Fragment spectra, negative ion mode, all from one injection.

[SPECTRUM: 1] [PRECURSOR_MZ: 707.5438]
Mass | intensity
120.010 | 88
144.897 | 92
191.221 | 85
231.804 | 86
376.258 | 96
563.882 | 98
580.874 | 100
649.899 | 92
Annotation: Best ion formula, uncertain: C42H75O8-. A better scan would help confirm this. Some main peaks are unassigned, so the spectrum may be mixed. It comes off at 7.6 min. CE 35.

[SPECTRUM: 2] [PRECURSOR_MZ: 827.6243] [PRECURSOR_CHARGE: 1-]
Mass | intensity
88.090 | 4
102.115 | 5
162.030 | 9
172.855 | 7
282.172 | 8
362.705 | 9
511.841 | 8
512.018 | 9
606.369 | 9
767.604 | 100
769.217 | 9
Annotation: A weak lead: SM 40:3;O2, C45H87N2O6P, [M+HCOO]-. A better scan would help confirm this. It comes off at 7.5 min. CE 35.

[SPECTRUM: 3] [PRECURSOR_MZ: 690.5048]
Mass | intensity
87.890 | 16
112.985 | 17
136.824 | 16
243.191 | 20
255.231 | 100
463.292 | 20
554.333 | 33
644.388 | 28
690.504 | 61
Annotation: Composition C37H73NO8P-; not identified further. A better scan would help confirm this. It comes off at 7.6 min. CE 35.

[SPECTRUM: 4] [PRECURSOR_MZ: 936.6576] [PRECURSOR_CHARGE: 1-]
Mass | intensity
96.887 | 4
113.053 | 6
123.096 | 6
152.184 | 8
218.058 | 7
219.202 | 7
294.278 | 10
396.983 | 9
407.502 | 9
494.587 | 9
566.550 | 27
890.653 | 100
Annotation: Best ion formula, uncertain: C53H93NO10P-. What was isolated is the M+2 isotope of that ion. It comes off at 7.5 min. CE 35.

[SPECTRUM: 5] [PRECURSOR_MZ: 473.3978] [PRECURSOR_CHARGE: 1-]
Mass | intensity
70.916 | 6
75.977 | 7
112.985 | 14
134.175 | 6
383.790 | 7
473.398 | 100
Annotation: Best ion formula, uncertain: C31H53O3-. This ion alone may not settle the call. It comes off at 7.5 min. CE 35.

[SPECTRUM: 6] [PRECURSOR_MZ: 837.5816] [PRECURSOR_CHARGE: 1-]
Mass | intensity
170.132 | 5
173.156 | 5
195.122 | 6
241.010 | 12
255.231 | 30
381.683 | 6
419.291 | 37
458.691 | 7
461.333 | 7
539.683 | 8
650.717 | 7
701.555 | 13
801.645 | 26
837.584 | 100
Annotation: Best ion formula, uncertain: C44H87ClN2O8P-. This ion alone may not settle the call. It comes off at 7.6 min. CE 35.

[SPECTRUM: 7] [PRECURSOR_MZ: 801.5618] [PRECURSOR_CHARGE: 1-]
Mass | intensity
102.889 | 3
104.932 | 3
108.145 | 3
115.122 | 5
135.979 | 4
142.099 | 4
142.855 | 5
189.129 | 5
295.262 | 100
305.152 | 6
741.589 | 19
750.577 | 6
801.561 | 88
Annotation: Best ion formula, uncertain: C44H82O10P-. A better scan would help confirm this. It comes off at 7.5 min. CE 35.

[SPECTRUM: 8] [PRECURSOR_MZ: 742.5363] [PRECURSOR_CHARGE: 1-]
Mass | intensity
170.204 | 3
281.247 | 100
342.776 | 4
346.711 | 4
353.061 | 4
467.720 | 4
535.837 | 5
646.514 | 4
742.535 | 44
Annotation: Best ion formula, uncertain: C41H77NO8P-. It comes off at 7.6 min. CE 35.

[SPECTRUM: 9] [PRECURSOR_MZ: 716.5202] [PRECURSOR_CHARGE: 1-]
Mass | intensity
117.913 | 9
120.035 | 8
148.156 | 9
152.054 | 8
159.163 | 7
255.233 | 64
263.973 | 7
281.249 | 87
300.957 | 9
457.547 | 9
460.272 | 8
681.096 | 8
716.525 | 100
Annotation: Peaks explained: 281.249 C18H33O2-, 255.233 C16H31O2-. Probably PE 34:1, C39H76NO8P, as [M-H]-. It comes off at 7.6 min. CE 35.

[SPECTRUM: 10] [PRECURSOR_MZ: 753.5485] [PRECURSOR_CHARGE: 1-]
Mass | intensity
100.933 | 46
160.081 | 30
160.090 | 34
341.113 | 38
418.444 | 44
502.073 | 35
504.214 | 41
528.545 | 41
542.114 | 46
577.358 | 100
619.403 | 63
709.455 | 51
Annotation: Composition C43H77O10-; not identified further. A better scan would help confirm this. Some main peaks are unassigned, so the spectrum may be mixed. It comes off at 7.5 min. CE 35.

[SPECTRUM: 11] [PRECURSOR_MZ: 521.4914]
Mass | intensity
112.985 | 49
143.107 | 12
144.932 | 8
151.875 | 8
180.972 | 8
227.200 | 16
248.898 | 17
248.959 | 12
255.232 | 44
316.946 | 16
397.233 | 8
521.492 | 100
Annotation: Composition C34H65O3-; not identified further. A better scan would help confirm this. The spectrum may be mixed. It comes off at 7.4 min. CE 35.

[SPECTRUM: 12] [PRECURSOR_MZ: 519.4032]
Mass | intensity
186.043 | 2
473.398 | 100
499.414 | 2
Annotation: Best ion formula, uncertain: C32H55O5-. It comes off at 7.5 min. CE 35.

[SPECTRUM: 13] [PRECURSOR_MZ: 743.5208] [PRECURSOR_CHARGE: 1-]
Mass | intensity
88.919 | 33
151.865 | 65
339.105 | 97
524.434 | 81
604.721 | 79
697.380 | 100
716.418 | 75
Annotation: Best ion formula, uncertain: C42H76ClO8-. This ion alone may not settle the call. Some main peaks are unassigned, so the spectrum may be mixed. It comes off at 7.5 min. CE 35.

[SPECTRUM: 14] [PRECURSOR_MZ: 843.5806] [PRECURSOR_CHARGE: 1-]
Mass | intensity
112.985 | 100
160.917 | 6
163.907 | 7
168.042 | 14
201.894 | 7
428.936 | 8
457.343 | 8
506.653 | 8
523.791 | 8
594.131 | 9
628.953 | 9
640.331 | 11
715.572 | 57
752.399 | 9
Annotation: Best ion formula, uncertain: C43H85N2NaO10P-. This ion alone may not settle the call. It comes off at 7.5 min. CE 35.

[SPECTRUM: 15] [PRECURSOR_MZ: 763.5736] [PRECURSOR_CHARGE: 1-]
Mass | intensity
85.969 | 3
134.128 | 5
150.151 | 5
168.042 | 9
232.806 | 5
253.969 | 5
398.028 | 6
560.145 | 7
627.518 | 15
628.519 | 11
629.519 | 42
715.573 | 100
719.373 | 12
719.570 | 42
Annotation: Best ion formula, uncertain: C45H79O9-. This ion alone may not settle the call. It comes off at 7.5 min. CE 35.

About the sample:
Species: Homo sapiens
Instrument: Obitrap ID-X Tribrid
Time: 834 days post-mortem
Decomposition stage: Skeletonised
Material: tibial bone
Clinical group: deceased body donor
Method: HILIC, negative ESI, metabolomics
Dataset: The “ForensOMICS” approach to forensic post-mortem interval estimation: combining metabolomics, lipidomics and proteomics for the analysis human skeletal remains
